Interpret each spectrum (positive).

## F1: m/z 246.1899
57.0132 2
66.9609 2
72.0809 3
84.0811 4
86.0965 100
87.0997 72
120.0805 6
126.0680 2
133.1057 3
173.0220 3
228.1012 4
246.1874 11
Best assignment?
[M+H]+ of C12H24N2O3; a weak lead is H-Leu-Ile-OH, CCC(C)C(NC(=O)C(N)CC(C)C)C(=O)O or something close to it. Class: Carboxylic acids and derivatives. What was isolated is the M+1 isotope of that ion. Estimated probability 0.50. Retention 141 s.

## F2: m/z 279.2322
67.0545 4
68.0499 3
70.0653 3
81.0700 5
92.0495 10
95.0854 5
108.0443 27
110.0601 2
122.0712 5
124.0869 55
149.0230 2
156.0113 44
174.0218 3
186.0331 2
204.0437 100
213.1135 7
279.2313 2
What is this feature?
Ion formula C18H31O2+; adduct and structure open. This scan alone may not settle the call. Some main peaks are unassigned, so the spectrum may be mixed. Retention 139 s.

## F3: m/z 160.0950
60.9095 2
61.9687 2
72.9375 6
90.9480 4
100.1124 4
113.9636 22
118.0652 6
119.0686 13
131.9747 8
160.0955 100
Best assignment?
Tentative composition C10H11N2+. What was isolated is the M+1 isotope of that ion. Retention 107 s.

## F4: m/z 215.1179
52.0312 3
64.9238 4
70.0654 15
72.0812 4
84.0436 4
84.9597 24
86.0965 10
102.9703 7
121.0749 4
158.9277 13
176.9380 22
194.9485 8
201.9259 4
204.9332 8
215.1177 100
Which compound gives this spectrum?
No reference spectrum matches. No confident formula. Low-mass fragments fit 70.0654 C4H8N+. Commonly read as 70.0654 (proline immonium), though other structures fit. Retention 141 s.

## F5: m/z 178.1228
56.9653 11
58.0655 26 C3H8N+
58.0681 4
72.9592 4
88.9278 6
91.0543 13 C7H7+ (loss of C4H9NO)
119.0492 54 C8H7O+ (loss of C3H9N)
150.0551 6
161.0595 6
172.9533 8
178.1221 100 precursor
What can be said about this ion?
Ion formula C11H16NO+; adduct and structure open. This scan alone may not settle the call. Estimated probability 0.98. Retention 79 s.
Structure candidates for C11H16NO [M]+, most likely first: 31% (2-formylphenyl)methyl-trimethylazanium, C[N+](C)(C)Cc1ccccc1C=O | 11% (3-formylphenyl)methyl-trimethylazanium, C[N+](C)(C)Cc1cccc(C=O)c1 | 11% trimethyl(phenacyl)azanium, C[N+](C)(C)CC(=O)c1ccccc1 | 5% (4-formylphenyl)methyl-trimethylazanium, C[N+](C)(C)Cc1ccc(C=O)cc1 | 3% [(E)-2-(4-hydroxyphenyl)ethenyl]-trimethylazanium, C[N+](C)(C)C=Cc1ccc(O)cc1 | 39% other

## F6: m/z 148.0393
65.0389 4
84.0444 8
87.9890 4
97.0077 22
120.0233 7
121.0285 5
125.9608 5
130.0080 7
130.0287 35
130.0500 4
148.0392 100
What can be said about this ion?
Likely formula C8H5NO2 ([M+H]+, ion C8H6NO2+). Retention 118 s.

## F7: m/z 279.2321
67.0545 39 C5H7+
69.0701 11 C5H9+
70.0655 10
81.0700 50 C6H9+
93.0702 6 C7H9+
95.0856 52 C7H11+
99.0804 5 C6H11O+
107.0858 5 C8H11+
109.1009 22 C8H13+
121.1014 10 C9H13+
123.1169 13 C9H15+
131.0846 6 C10H11+
133.1007 5 C10H13+
135.1167 7 C10H15+
137.1323 14 C10H17+
147.0916 100
149.0233 19
279.2319 27 precursor
Annotation?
Ion formula C18H31O2+; adduct and structure open. Class: Fatty Acyls. Estimated probability 1.00. Retention 116 s.

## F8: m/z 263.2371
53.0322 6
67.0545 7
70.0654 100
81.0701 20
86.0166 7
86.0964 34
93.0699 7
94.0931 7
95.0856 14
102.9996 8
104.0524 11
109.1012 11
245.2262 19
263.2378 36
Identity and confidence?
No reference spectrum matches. No confident formula. Neutral losses: H2O to 245.2262. Low-mass fragments fit 109.1012 C8H13+, 95.0856 C7H11+, 93.0699 C7H9+, 81.0701 C6H9+, 67.0545 C5H7+. Retention 81 s.

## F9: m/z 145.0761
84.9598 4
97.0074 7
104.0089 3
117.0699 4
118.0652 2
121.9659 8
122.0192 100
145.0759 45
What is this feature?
Tentative composition C9H9N2+. May be an in-source fragment. Some main peaks are unassigned, so the spectrum may be mixed. Retention 86 s.

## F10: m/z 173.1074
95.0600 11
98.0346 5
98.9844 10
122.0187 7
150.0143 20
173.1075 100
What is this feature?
Tentative composition C11H13N2+. This scan alone may not settle the call. Retention 92 s.

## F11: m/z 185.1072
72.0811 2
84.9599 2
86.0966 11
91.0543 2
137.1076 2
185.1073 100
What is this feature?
Likely formula C12H12N2 ([M+H]+, ion C12H13N2+). Retention 126 s.

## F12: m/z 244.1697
70.0653 11 C4H8N+
72.0811 12 C4H10N+
84.0808 7 C5H10N+
86.0965 15 C5H12N+
164.8766 5
172.2216 5
244.1693 100 precursor
What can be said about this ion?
Likely formula C16H21NO ([M+H]+, ion C16H22NO+). Estimated probability 0.78. Retention 138 s.

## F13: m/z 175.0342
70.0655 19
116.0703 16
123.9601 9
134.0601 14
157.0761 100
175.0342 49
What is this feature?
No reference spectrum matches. No confident formula. Retention 70 s.

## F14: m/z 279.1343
67.0545 25 C5H7+
69.0702 8 C5H9+
71.0859 6 C5H11+
79.0541 4 C6H7+
81.0699 49 C6H9+
93.0698 5 C7H9+
95.0854 43 C7H11+
107.0852 7 C8H11+
109.1012 18 C8H13+
121.1011 6 C9H13+
123.1166 12 C9H15+
135.1166 7 C10H15+
137.1317 6 C10H17+
147.0916 100 C9H11N2+
149.0231 13 C8H5O3+
149.1327 7 C11H17+
165.1556 4
247.9598 5
Annotation?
Tentative composition C14H19N2O4+. Another ion of the same compound would help confirm this. Estimated probability 0.84. Retention 118 s.

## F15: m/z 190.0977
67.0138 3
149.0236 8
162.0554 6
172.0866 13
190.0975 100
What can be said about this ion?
Likely formula C10H11N3O ([M+H]+, ion C10H12N3O+). Retention 135 s.

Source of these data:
Source given for the study: environmental samples
Mass spectrometer: Q Exactive
Method: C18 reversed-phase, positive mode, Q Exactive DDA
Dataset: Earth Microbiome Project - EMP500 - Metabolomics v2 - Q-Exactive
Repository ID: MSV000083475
